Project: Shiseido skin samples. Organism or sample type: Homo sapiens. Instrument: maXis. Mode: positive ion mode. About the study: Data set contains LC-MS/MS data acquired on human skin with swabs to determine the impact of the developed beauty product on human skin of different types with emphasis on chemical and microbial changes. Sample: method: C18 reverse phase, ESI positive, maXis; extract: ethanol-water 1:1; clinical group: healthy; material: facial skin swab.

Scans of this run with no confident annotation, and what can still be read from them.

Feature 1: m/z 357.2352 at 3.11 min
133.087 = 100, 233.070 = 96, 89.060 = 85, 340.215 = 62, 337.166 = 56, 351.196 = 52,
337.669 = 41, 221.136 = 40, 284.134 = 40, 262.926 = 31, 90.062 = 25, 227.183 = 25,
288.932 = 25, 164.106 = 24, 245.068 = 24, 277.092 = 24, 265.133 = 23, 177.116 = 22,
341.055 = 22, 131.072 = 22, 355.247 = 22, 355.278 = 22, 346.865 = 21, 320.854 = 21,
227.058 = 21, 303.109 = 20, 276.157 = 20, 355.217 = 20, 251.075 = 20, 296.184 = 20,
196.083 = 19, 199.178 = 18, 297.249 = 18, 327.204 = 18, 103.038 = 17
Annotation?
Low-mass fragments fit 103.038 C4H7O3+, 89.060 C4H9O2+.

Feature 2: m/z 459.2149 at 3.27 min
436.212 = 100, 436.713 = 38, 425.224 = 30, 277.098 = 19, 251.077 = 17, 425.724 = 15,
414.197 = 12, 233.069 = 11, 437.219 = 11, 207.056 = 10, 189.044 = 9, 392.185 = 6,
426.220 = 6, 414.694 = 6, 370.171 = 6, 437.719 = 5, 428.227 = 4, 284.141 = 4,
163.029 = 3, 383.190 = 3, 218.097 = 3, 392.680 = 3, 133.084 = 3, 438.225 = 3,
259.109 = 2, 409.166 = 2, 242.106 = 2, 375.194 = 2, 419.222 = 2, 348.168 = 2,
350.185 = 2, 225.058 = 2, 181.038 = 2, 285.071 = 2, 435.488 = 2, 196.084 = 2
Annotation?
Precursor loses H2S to 425.224, CH3NO to 414.197.

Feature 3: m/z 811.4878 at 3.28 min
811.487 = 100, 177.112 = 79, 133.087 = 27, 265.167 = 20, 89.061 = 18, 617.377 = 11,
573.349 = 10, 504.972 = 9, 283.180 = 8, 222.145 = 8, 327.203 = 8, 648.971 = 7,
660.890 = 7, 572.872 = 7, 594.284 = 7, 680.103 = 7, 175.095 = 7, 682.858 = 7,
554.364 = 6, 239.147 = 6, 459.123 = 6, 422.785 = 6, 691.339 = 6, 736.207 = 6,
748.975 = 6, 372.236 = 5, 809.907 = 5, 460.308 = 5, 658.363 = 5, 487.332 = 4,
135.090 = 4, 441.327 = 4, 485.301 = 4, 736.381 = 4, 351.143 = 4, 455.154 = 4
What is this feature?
[M+H]+ of C36H74O19, probably OCCOCCOCCOCCOCCOCCOCCOCCOCCOCCOCCOCCOCCOCCOCCOCCOCCOCCO. (p = 0.71).
Assigned peaks: 811.487: C36H75O19+ (precursor) | 617.377: C28H57O14+ | 573.349: C26H53O13+ | 485.301: C22H45O11+ | 459.123: C12H27O18+ | 351.143: C18H23O7+ | 327.203: C14H31O8+ | 265.167: C12H25O6+ | 239.147: C10H23O6+ | 177.112: C8H17O4+ | 175.095: C8H15O4+ | 133.087: C6H13O3+ | 89.061: C4H9O2+
Structure candidates for C36H74O19 [M+H]+, most likely first: OCCOCCOCCOCCOCCOCCOCCOCCOCCOCCOCCOCCOCCOCCOCCOCCOCCOCCO (0.71) | none of these (0.29)

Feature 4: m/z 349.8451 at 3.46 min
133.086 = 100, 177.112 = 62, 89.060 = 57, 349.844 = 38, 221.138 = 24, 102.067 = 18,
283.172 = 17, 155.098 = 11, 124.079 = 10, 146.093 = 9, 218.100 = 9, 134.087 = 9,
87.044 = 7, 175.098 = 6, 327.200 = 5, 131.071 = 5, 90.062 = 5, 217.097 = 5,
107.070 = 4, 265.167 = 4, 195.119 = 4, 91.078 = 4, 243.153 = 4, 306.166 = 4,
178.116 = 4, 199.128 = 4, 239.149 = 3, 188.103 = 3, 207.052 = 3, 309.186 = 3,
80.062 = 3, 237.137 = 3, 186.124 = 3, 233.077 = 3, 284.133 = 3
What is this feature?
Low-mass fragments fit 89.060 C4H9O2+, 87.044 C4H7O2+.

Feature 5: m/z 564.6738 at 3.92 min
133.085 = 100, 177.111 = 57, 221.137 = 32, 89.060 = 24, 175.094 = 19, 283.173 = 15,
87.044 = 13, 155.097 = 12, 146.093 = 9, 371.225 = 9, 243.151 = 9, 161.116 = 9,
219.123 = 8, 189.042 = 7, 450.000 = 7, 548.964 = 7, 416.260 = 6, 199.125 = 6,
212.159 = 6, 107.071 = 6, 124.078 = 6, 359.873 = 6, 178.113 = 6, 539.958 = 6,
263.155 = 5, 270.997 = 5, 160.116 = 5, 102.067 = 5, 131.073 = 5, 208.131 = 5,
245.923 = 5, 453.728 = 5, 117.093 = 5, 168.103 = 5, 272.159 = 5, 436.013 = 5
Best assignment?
Low-mass fragments fit 89.060 C4H9O2+, 87.044 C4H7O2+.

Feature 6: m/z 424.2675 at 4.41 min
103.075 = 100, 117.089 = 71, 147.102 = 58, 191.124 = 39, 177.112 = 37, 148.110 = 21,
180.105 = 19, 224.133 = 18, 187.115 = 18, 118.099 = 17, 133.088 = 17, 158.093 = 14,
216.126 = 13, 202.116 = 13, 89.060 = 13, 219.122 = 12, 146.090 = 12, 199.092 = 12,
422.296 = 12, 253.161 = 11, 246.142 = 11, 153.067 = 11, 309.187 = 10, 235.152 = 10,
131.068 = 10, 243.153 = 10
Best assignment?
Low-mass fragments fit 118.099 C4H12N3O+, 89.060 C4H9O2+.

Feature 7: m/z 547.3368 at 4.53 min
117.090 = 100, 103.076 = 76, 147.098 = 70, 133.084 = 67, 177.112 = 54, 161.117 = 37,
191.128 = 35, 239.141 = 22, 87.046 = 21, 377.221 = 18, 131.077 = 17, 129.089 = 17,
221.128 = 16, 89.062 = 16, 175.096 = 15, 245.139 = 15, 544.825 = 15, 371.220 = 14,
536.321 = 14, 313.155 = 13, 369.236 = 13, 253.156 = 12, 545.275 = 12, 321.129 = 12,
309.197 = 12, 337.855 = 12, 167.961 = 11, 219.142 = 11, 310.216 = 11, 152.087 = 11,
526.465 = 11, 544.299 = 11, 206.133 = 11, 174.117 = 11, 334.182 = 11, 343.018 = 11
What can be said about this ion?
Best ion formula, uncertain: C24H51O13+. A better scan would help confirm this. Much of the strong signal is not assigned to this ion.

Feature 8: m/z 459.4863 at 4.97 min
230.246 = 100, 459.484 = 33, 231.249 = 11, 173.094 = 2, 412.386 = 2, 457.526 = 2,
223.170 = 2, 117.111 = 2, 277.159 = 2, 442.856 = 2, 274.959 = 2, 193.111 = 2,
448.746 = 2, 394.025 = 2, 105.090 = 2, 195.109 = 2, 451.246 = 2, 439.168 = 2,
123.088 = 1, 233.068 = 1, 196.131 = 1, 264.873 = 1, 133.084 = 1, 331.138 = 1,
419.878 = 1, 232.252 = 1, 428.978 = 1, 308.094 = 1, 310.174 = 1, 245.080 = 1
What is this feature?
Best ion formula, uncertain: C28H63N2O2+. A better scan would help confirm this. (p = 0.68).
Assigned peaks: 459.484: C28H63N2O2+ (precursor) | 230.246: C14H32NO+

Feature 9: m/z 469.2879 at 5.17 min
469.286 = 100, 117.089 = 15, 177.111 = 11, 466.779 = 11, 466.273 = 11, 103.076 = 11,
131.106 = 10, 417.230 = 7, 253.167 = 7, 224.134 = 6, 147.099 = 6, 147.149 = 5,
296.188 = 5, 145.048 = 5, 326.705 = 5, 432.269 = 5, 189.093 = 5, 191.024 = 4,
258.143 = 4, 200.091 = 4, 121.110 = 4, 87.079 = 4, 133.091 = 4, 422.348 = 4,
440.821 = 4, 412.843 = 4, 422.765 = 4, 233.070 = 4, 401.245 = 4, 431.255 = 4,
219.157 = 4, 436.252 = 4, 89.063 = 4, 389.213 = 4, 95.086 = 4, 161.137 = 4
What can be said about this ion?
Low-mass fragments fit 147.149 C7H19N2O+, 95.086 C7H11+.

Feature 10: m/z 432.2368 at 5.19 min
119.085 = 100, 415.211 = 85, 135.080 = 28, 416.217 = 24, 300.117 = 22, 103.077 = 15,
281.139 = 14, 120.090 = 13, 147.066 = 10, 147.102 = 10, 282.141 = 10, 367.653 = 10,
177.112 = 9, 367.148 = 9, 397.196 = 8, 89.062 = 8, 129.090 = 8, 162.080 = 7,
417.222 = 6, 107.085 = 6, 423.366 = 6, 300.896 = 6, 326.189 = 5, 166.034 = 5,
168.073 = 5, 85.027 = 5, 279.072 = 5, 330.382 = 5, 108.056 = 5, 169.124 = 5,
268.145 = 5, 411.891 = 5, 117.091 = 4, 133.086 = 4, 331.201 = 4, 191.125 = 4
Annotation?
Best ion formula, uncertain: C24H34NO6+. (p = 0.67).
Assigned peaks: 415.211: C24H31O6+ loss of NH3 | 281.139: C15H21O5+ | 169.124: C10H17O2+ | 166.034: C4H8NO6+ | 147.102: C7H15O3+ | 147.066: C6H11O4+ | 135.080: C9H11O+ | 129.090: C7H13O2+ | 119.085: C9H11+ | 117.091: C6H13O2+ | 107.085: C8H11+ | 103.077: C5H11O2+ | 85.027: C4H5O2+

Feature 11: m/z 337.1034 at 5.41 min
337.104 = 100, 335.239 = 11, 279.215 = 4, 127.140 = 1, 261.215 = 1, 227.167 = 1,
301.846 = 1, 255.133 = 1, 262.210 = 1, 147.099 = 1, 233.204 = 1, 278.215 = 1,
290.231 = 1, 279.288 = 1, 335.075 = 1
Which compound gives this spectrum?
Best ion formula, uncertain: C18H18NaO5+. This ion alone may not settle the call.

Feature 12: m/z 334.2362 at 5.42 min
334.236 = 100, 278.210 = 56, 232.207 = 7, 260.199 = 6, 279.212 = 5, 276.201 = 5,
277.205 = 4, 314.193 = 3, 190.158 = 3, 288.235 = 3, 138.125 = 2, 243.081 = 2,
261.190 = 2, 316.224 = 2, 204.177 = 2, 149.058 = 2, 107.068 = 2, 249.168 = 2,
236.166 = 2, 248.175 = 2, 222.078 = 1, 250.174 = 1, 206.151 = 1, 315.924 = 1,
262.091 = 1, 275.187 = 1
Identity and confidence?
Best ion formula, uncertain: C20H32NO3+. (p = 0.57).
Assigned peaks: 334.236: C20H32NO3+ (precursor) | 288.235: C19H30NO+ loss of CH2O2 | 278.210: C17H28NO2+ loss of C3H4O | 260.199: C17H26NO+ loss of C3H6O2 | 232.207: C16H26N+ | 190.158: C13H20N+

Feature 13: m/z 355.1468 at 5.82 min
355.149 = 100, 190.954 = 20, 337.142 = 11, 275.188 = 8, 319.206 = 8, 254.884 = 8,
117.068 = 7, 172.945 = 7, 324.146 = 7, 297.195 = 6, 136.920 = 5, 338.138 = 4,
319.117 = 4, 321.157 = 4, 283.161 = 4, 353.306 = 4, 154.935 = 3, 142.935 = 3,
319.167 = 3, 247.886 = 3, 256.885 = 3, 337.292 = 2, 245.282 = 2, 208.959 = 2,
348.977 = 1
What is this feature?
Precursor loses H2S to 321.157, SO3 to 275.188.

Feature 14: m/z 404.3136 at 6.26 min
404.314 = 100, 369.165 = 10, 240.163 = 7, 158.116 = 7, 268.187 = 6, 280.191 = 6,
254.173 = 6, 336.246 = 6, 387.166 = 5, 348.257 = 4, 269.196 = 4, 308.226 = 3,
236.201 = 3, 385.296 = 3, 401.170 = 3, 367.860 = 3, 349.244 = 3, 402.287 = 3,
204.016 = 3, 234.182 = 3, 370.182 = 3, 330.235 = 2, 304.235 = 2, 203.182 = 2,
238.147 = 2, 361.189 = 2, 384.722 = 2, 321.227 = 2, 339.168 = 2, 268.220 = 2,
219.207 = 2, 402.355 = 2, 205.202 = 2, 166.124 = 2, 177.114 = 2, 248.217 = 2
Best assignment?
Best ion formula, uncertain: C25H42NO3+. A better scan would help confirm this.

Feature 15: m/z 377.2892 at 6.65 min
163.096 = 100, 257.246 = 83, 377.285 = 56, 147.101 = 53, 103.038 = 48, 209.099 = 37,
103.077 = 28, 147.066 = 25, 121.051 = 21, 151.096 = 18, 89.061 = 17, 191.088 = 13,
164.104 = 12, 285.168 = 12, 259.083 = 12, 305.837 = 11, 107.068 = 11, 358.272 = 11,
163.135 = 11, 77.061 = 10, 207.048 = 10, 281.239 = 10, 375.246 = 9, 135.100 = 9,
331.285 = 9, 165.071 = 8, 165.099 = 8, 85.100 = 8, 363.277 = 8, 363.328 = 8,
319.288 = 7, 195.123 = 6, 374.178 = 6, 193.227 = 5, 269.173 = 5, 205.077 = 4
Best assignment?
Candidate ion formulas, none certain: C20H41O6+ (73% of fragment height). If right, neutral C20H40O6, [M+H]+. Assuming C20H41O6+: main product ions: 363.277 C19H39O6+, 331.285 C19H39O4+, 319.288 C18H39O4+, 257.246 C16H33O2+, 195.123 C8H19O5+, 163.096 C7H15O4+, 151.096 C6H15O4+, 147.101 C7H15O3+, 147.066 C6H11O4+, 121.051 C4H9O4+, 103.077 C5H11O2+, 103.038 C4H7O3+, 89.061 C4H9O2+, 85.100 C6H13+, 77.061 C3H9O2+.

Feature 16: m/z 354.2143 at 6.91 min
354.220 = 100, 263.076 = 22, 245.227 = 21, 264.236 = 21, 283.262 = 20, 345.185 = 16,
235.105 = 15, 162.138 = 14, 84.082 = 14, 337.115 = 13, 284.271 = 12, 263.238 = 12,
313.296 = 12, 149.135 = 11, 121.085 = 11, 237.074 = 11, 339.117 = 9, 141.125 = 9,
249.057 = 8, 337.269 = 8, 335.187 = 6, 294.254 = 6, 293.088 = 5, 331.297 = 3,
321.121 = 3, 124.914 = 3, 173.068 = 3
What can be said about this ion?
Low-mass fragments fit 121.085 C5H13O3+, 84.082 C5H10N+.
